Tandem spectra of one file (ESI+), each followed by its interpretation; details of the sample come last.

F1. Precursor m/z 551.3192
81.0702/90 "C6H9+"
93.0700/74 "C7H9+"
95.0493/73 "C6H7O+"
95.0857/95 "C7H11+"
97.0650/65 "C6H9O+"
105.0703/83 "C8H9+"
107.0856/82 "C8H11+"
109.0651/61 "C7H9O+"
109.1015/100 "C8H13+"
119.0855/88 "C9H11+"
121.1018/97 "C9H13+"
123.0809/58 "C8H11O+"
123.1173/57 "C9H15+"
133.1017/62 "C10H13+"
258.1704/60
321.2043/125 "C17H30NaO4+"
425.2170/82 "C22H33O8+"
551.3187/999 "precursor"
C28H48NaO9+; most likely C28H48O9 as [M+Na]+. No structure assigned. (p = 0.79). Elutes at 10.2 min.

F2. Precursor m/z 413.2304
81.0701/170 "C6H9+"
83.0858/297 "C6H11+"
95.0856/205 "C7H11+"
98.9843/148 "H4O4P+"
101.0962/269 "C6H13O+"
107.0857/164 "C8H11+"
109.0650/119 "C7H9O+"
109.1013/264 "C8H13+"
119.0859/134 "C9H11+"
121.1015/133 "C9H13+"
123.1169/139 "C9H15+"
133.1013/119 "C10H13+"
138.9793/262 "C2H4O5P+"
145.1013/126 "C11H13+"
156.9899/999 "C2H6O6P+"
159.1171/143 "C12H15+"
213.0526/515 "C6H14O6P+"
313.1413/319 "C12H26O7P+"
Ion formula probably C18H38O8P+. (p = 0.53). Elutes at 10.4 min.

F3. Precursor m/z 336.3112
81.0702/85 "C6H9+"
83.0858/94 "C6H11+"
85.1014/350 "C6H13+"
87.0444/88 "C4H7O2+"
89.0599/999
95.0857/85 "C7H11+"
103.0392/188 "C4H7O3+"
107.0705/181 "C4H11O3+"
109.1016/105 "C8H13+"
121.1016/103 "C9H13+"
123.1172/81 "C9H15+"
133.0862/287
151.0968/715 "C6H15O4+"
295.1662/79
295.2090/114
318.2154/358
319.2841/274 "C18H39O4+ (loss of NH3)"
336.3091/158 "precursor"
Tentatively Triethylene Glycol Monododecyl Ether, CCCCCCCCCCCCOCCOCCOCCO or a related isomer (C18H38O4, [M+NH4]+). Class: Organooxygen compounds. (p = 0.55). Elutes at 10.6 min.
Candidates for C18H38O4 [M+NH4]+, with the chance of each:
  Triethylene Glycol Monododecyl Ether, CCCCCCCCCCCCOCCOCCOCCO, p=0.55
  none of these, p=0.45

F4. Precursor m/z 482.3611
86.0966/99 "C5H12N+"
104.1071/999 "C5H14NO+"
125.0000/63 "C2H6O4P+"
184.0736/143 "C5H15NO4P+"
482.3613/201 "precursor"
Probably LPC O-16:0, C24H52NO6P, as [M+H]+. (p = 0.84). Elutes at 10.4 min.

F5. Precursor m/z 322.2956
85.1014/178 "C6H13+"
89.0599/999
99.1170/23
107.0704/60 "C4H11O3+"
133.0861/263
151.0967/758 "C6H15O4+"
243.2323/22
305.2691/195 "C17H37O4+ (loss of NH3)"
Tentatively 2-[2-(2-undecoxyethoxy)ethoxy]ethanol, CCCCCCCCCCCOCCOCCOCCO or a related isomer (C17H36O4, [M+NH4]+). Class: Organooxygen compounds. (p = 0.69). Elutes at 10.7 min.
Candidates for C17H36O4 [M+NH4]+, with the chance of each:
  2-[2-(2-undecoxyethoxy)ethoxy]ethanol, CCCCCCCCCCCOCCOCCOCCO, p=0.69
  2-[2-[2-(9-methyldecoxy)ethoxy]ethoxy]ethanol, CC(C)CCCCCCCCOCCOCCOCCO, p=0.07
  none of these, p=0.24

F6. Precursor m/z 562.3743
86.0967/40 "C5H12N+"
104.1071/999 "C5H14NO+"
132.1021/232 "C6H14NO2+"
178.1076/53 "C7H16NO4+"
562.3751/679 "precursor"
Ion formula probably C32H52NO7+. Class: Glycerolipids. (p = 0.85). Elutes at 10.2 min.

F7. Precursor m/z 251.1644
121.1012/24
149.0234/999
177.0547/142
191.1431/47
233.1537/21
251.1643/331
Composition C15H23O3+; not identified further. A better scan would help confirm this. Some main peaks are unassigned, so the spectrum may be mixed. Elutes at 10.1 min.

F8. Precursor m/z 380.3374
85.1014/169 "C6H13+"
89.0599/999
97.1014/33
99.1170/23
107.0705/66 "C4H11O3+"
111.1170/21
133.0861/400
151.0968/56 "C6H15O4+"
177.1125/100
195.1230/330 "C8H19O5+"
257.2482/40
339.1580/24
363.3112/392 "C20H43O5+ (loss of NH3)"
Likely 3,6,9,12-Tetraoxatetracosan-1-ol, CCCCCCCCCCCCOCCOCCOCCOCCO or a close isomer (C20H42O5, [M+NH4]+). (p = 0.83). Elutes at 10.6 min.
Candidates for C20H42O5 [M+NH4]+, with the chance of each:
  3,6,9,12-Tetraoxatetracosan-1-ol, CCCCCCCCCCCCOCCOCCOCCOCCO, p=0.83
  2-[2-[2-[2-(3-methylundecoxy)ethoxy]ethoxy]ethoxy]ethanol, CCCCCCCCC(C)CCOCCOCCOCCOCCO, p=0.06
  none of these, p=0.11

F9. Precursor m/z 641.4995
81.0701/859 "C6H9+"
93.0700/457 "C7H9+"
95.0857/999 "C7H11+"
105.0700/604 "C8H9+"
107.0856/425 "C8H11+"
109.1014/631 "C8H13+"
119.0858/398 "C9H11+"
121.1014/841 "C9H13+"
123.1170/308 "C9H15+"
131.0857/442 "C10H11+"
133.1013/406 "C10H13+"
135.1170/650 "C10H15+"
145.1013/378 "C11H13+"
147.1171/361 "C11H15+"
149.1328/412 "C11H17+"
157.0863/285 "C8H13O3+"
159.1171/314 "C12H15+"
369.3524/286
C37H69O8+; most likely C37H68O8 as [M+H]+. No structure assigned. (p = 0.89). Elutes at 9.8 min.

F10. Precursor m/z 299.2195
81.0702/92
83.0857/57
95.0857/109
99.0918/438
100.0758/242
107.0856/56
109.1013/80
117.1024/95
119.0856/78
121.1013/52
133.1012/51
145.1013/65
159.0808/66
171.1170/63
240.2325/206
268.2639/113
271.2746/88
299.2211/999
Composition C15H32NaO4+; not identified further. This ion alone may not settle the call. Elutes at 10.0 min.

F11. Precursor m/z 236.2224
83.0858/137 "C6H11+"
89.0599/999
101.0963/367 "C6H13O+ (piece *CCOCCCC)"
107.0705/254 "C4H11O3+"
142.1228/37
145.1225/355
163.1332/218 "C8H19O3+ (piece *OCCOCCOCCCC)"
218.1624/23
219.1959/368 "C12H27O3+ (loss of NH3)"
[M+NH4]+ of C12H26O3, probably 1-[2-(2-butoxyethoxy)ethoxy]butane, CCCCOCCOCCOCCCC. Class: Organooxygen compounds. (p = 0.80). Elutes at 9.9 min.
Candidates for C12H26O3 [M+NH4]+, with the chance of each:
  1-[2-(2-butoxyethoxy)ethoxy]butane, CCCCOCCOCCOCCCC, p=0.80
  none of these, p=0.20

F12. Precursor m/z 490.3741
81.0701/23
86.0965/46 "C5H12N+"
93.0699/25
95.0855/45 "C7H11+"
104.1071/999 "C5H14NO+"
107.0856/20
109.1012/32
132.1020/216 "C6H14NO2+"
178.1078/72 "C7H16NO4+"
490.3745/975 "precursor"
Likely LDGCC 16:0, CCCCCCCCCCCCCCCC(=O)OCC(O)COC(OCC[N+](C)(C)C)C(=O)[O-] or a close isomer (C26H51NO7, [M+H]+). (p = 0.81). Elutes at 10.6 min.
Candidates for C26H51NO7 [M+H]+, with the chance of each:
  LDGCC 16:0, CCCCCCCCCCCCCCCC(=O)OCC(O)COC(OCC[N+](C)(C)C)C(=O)[O-], p=0.81
  none of these, p=0.19

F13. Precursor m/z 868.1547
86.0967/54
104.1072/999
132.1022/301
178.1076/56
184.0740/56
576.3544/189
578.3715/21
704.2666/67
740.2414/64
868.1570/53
By mass alone: 132.1022 C6H14NO2+, 104.1072 C5H14NO+, 86.0967 C5H12N+. Possible markers: 104.1072 (choline). No formula scored well. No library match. Elutes at 9.9 min.

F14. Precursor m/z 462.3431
86.0967/36
95.0857/22
104.1072/999 "C5H14NO+"
132.1021/229 "C6H14NO2+"
178.1077/76 "C7H16NO4+"
252.1444/23
462.3433/971 "precursor"
Tentatively LDGCC 14:0, CCCCCCCCCCCCCC(=O)OCC(O)COC(OCC[N+](C)(C)C)C(=O)[O-] or a related isomer (C24H47NO7, [M+H]+). (p = 0.63). Elutes at 9.9 min.
Candidates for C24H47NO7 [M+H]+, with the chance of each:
  LDGCC 14:0, CCCCCCCCCCCCCC(=O)OCC(O)COC(OCC[N+](C)(C)C)C(=O)[O-], p=0.63
  none of these, p=0.37

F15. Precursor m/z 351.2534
81.0701/73 "C6H9+"
93.0701/99 "C7H9+"
95.0857/101 "C7H11+"
107.0857/105 "C8H11+"
109.1014/115 "C8H13+"
119.0858/63 "C9H11+"
121.1014/147 "C9H13+"
135.0806/69 "C9H11O+"
137.0962/78 "C9H13O+"
149.0964/175 "C10H13O+"
163.1120/69 "C11H15O+"
165.0914/70 "C10H13O2+"
177.1277/100 "C12H17O+"
181.1227/127 "C11H17O2+"
227.2009/187 "C14H27O2+"
228.2045/603
319.2273/999 "C20H31O3+ (loss of CH4O)"
351.2541/197 "precursor"
C21H35O4+; most likely C21H34O4 as [M+H]+. No structure assigned. (p = 0.87). Elutes at 10.6 min.

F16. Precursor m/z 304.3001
91.0543/443 "C7H7+"
212.2374/264 "C14H30N+ (loss of C7H8)"
304.3001/999 "precursor"
Benzododecinium, CCCCCCCCCCCC[N+](C)(C)Cc1ccccc1 or a close isomer (C21H38N, [M]+). (p = 0.97). Elutes at 10.4 min.
Candidates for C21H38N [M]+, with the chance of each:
  Benzododecinium, CCCCCCCCCCCC[N+](C)(C)Cc1ccccc1, p=0.97
  none of these, p=0.03

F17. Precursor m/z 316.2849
88.0758/999 "C4H10NO+"
106.0863/232 "C4H12NO2+"
255.2321/506 "C16H31O2+ (loss of C2H7NO)"
316.2851/392 "precursor"
Likely N,N-bis(2-hydroxyethyl)tetradecanamide, CCCCCCCCCCCCCC(=O)N(CCO)CCO or a close isomer (C18H37NO3, [M+H]+). Class: Fatty Acyls. (p = 0.72). Elutes at 10.1 min.
Candidates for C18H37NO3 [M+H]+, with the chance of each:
  N,N-bis(2-hydroxyethyl)tetradecanamide, CCCCCCCCCCCCCC(=O)N(CCO)CCO, p=0.72
  none of these, p=0.28

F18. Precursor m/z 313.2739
81.0701/135 "C6H9+"
83.0858/101 "C6H11+"
85.1014/158 "C6H13+"
90.0551/86
93.0700/33 "C7H9+"
95.0856/194 "C7H11+"
97.1013/71 "C7H13+"
107.0857/31 "C8H11+"
109.1013/119 "C8H13+"
123.1170/58 "C9H15+"
133.1013/32 "C10H13+"
172.1698/46
173.1733/53
201.2045/47
268.2638/352
272.2589/32
295.1716/38
313.2741/999 "precursor"
Ion formula probably C19H37O3+. (p = 0.88). Elutes at 10.5 min.

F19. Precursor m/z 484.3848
83.0858/27
85.1014/170 "C6H13+"
87.0443/32
89.0599/999 "C4H9O2+"
107.0704/24
117.0911/21
130.0866/20
133.0860/670 "C6H13O3+"
141.1638/28
177.1123/172 "C8H17O4+"
185.1536/53 "C11H21O2+"
221.1381/32
239.1494/34
283.1753/33
312.2619/72
327.2017/228 "C14H31O8+"
467.3586/87 "C24H51O8+ (loss of NH3)"
Tentatively CCCCCCCCCCOCCOCCOCCOCCOCCOCCOCCO or a related isomer (C24H50O8, [M+NH4]+). Class: Organooxygen compounds. (p = 0.65). Elutes at 10.3 min.
Candidates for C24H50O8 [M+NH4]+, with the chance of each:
  CCCCCCCCCCOCCOCCOCCOCCOCCOCCOCCO, p=0.65
  none of these, p=0.35

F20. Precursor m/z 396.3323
83.0858/36
85.1014/216 "C6H13+"
89.0599/999 "C4H9O2+"
99.1170/22
107.0705/31
130.0864/23
133.0861/566 "C6H13O3+"
141.1640/26
151.0968/48 "C6H15O4+"
177.1125/107 "C8H17O4+"
185.1535/21
195.1227/36
229.2166/54
239.1493/307 "C10H23O6+"
273.2427/20
379.3059/269 "C20H43O6+ (loss of NH3)"
Tentatively 2-[2-[2-[2-(2-decoxyethoxy)ethoxy]ethoxy]ethoxy]ethanol, CCCCCCCCCCOCCOCCOCCOCCOCCO or a related isomer (C20H42O6, [M+NH4]+). Class: Organooxygen compounds. (p = 0.51). Elutes at 10.4 min.
Candidates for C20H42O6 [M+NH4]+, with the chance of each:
  2-[2-[2-[2-(2-decoxyethoxy)ethoxy]ethoxy]ethoxy]ethanol, CCCCCCCCCCOCCOCCOCCOCCOCCO, p=0.51
  CCCCC(C)CCCCOCCOCCOCCOCCOCCO, p=0.06
  CCCCCCC(C)CCOCCOCCOCCOCCOCCO, p=0.05
  CC(C)CCCCCCCOCCOCCOCCOCCOCCO, p=0.04
  CCCCCC(C)CCCOCCOCCOCCOCCOCCO, p=0.04
  none of these, p=0.30

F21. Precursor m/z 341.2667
81.0701/30 "C6H9+"
83.0858/13
85.1014/28 "C6H13+"
86.1046/12
95.0856/44 "C7H11+"
96.0889/13
107.0856/11
109.1014/17 "C8H13+"
113.0962/30 "C7H13O+"
114.0995/11
155.1432/397 "C10H19O+"
156.1467/319
186.2218/47
187.2253/58
212.2373/11
213.2404/14
323.2012/16
341.2669/999 "precursor"
Likely Triethylene Glycol Monododecyl Ether, CCCCCCCCCCCCOCCOCCOCCO or a close isomer (C18H38O4, [M+Na]+). Class: Organooxygen compounds. This ion alone may not settle the call. (p = 0.74). Elutes at 10.5 min.

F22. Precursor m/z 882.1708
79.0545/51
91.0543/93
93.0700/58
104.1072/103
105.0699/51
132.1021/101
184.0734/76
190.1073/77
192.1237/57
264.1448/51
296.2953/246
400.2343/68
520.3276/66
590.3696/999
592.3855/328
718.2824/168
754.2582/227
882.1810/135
By mass alone: 132.1021 C6H14NO2+, 105.0699 C8H9+, 104.1072 C5H14NO+, 93.0700 C7H9+, 91.0543 C7H7+, 79.0545 C6H7+. No formula scored well. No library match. Elutes at 10.2 min.

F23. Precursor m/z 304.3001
91.0543/434 "C7H7+"
212.2374/255 "C14H30N+ (loss of C7H8)"
304.3001/999 "precursor"
Benzododecinium, CCCCCCCCCCCC[N+](C)(C)Cc1ccccc1 or a close isomer (C21H38N, [M]+). Class: Benzene and substituted derivatives. (p = 0.97). Elutes at 10.5 min.
Candidates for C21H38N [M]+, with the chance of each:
  Benzododecinium, CCCCCCCCCCCC[N+](C)(C)Cc1ccccc1, p=0.97
  none of these, p=0.03

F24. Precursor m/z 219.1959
83.0494/78 "C5H7O+"
83.0858/130 "C6H11+"
89.0599/999
93.0700/52 "C7H9+"
101.0962/306 "C6H13O+"
107.0704/199 "C4H11O3+"
121.0650/65
121.1013/398 "C9H13+ (loss of C3H14O3)"
131.0857/61
142.1229/45
145.1016/65
145.1224/86 "C8H17O2+ (loss of C4H10O)"
159.0807/54
159.1171/114
163.1333/61 "C8H19O3+ (loss of C4H8)"
173.1327/150
177.1279/63
201.1278/126
Tentatively 1-[2-(2-butoxyethoxy)ethoxy]butane, CCCCOCCOCCOCCCC or a related isomer (C12H26O3, [M+H]+). Class: Organooxygen compounds. (p = 0.50). Elutes at 9.9 min.

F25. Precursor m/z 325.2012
111.0441/48 "C6H7O2+"
115.0390/29
153.0547/78 "C8H9O3+"
181.0496/56 "C9H9O4+"
181.1223/25
191.1067/52 "C12H15O2+"
209.1174/999 "C12H17O3+"
219.1015/30
237.1124/932 "C13H17O4+ (loss of C5H12O)"
251.1246/23
269.1385/209 "C14H21O5+ (loss of C4H8)"
293.1753/86 "C17H25O4+ (loss of CH4O)"
325.2038/48 "precursor"
C18H29O5+; most likely C18H28O5 as [M+H]+. No structure assigned. (p = 0.84). Elutes at 10.1 min.

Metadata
Source given for the study: environmental samples
Mass spectrometer: Q Exactive
This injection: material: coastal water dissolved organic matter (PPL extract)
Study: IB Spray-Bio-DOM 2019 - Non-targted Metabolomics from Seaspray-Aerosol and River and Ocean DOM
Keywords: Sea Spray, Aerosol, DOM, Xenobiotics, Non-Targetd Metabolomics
